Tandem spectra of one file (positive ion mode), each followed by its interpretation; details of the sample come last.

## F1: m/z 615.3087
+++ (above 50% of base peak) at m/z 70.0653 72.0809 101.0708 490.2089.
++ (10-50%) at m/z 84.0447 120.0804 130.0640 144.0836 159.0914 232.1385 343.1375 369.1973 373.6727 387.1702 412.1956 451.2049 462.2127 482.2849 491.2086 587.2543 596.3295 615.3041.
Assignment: Fragments with one fitting formula: 159.0914 C10H11N2+, 120.0804 C8H10N+, 101.0708 C4H9N2O+, 84.0447 C4H6NO+, 72.0809 C4H10N+, 70.0653 C4H8N+. Commonly read as 159.0914 (tryptophan immonium), 120.0804 (phenylalanine immonium), 84.0447 (glutamate or glutamine fragment), though other structures fit. Formula: undetermined. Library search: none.

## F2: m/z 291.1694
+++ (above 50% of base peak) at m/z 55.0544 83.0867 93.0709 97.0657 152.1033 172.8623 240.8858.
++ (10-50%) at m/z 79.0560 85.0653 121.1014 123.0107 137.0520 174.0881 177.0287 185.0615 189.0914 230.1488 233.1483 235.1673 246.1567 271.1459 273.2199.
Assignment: Fragments with one fitting formula: 121.1014 C9H13+, 97.0657 C6H9O+, 93.0709 C7H9+, 85.0653 C5H9O+, 55.0544 C4H7+. Formula: undetermined. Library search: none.

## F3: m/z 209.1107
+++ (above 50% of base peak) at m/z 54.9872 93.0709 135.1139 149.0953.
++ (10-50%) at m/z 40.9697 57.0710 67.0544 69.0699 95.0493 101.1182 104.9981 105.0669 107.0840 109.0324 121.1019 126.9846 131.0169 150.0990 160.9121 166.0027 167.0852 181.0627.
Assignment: Fragments with one fitting formula: 121.1019 C9H13+, 93.0709 C7H9+, 69.0699 C5H9+, 67.0544 C5H7+. Formula: undetermined. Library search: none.

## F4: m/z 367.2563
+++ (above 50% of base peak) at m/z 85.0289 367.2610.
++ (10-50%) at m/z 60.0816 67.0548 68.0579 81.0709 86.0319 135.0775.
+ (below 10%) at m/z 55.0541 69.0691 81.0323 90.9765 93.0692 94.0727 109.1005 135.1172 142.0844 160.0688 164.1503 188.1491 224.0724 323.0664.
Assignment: Fragments with one fitting formula: 135.1172 C10H15+, 109.1005 C8H13+, 93.0692 C7H9+, 85.0289 C4H5O2+, 81.0709 C6H9+, 69.0691 C5H9+, 67.0548 C5H7+, 60.0816 C3H10N+, 55.0541 C4H7+. Commonly read as 85.0289 (the acylcarnitine marker), though other structures fit. Formula: undetermined. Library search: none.

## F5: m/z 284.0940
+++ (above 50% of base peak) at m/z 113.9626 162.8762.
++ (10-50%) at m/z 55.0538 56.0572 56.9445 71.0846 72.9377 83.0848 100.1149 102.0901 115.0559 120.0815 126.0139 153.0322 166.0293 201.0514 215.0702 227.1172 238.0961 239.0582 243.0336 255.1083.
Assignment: Fragments with one fitting formula: 120.0815 C8H10N+, 83.0848 C6H11+, 71.0846 C5H11+, 55.0538 C4H7+. Commonly read as 120.0815 (phenylalanine immonium), though other structures fit. Formula: undetermined. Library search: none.

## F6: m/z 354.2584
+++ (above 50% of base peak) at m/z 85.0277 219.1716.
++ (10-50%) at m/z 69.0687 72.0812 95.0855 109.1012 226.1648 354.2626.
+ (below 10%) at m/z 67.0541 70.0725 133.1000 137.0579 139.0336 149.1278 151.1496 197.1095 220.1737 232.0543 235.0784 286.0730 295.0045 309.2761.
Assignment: Fragments with one fitting formula: 149.1278 C6H17N2O2+, 109.1012 C8H13+, 95.0855 C7H11+, 72.0812 C4H10N+, 69.0687 C5H9+, 67.0541 C5H7+. Formula: undetermined. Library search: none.

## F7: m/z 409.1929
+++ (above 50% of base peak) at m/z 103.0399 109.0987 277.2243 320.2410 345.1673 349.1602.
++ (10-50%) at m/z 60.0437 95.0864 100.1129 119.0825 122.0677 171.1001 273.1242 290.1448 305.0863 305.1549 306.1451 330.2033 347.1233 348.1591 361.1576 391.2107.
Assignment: Fragments with one fitting formula: 100.1129 C6H14N+, 95.0864 C7H11+, 60.0437 C2H6NO+. Formula: undetermined. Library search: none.

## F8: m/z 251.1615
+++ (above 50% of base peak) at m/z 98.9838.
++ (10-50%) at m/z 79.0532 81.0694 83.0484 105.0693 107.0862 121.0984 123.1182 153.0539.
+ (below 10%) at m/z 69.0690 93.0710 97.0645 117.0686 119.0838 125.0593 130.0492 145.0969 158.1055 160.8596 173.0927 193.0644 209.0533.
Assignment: Fragments with one fitting formula: 81.0694 C6H9+, 69.0690 C5H9+. Formula: undetermined. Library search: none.

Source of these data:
Species: Homo sapiens
MS platform: 6545 Q-TOF LC/MS
Study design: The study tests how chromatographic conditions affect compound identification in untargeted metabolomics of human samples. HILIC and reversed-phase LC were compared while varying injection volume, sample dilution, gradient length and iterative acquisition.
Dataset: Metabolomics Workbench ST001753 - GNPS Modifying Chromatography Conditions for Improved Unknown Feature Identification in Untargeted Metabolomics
Tags: GNPS
Accession: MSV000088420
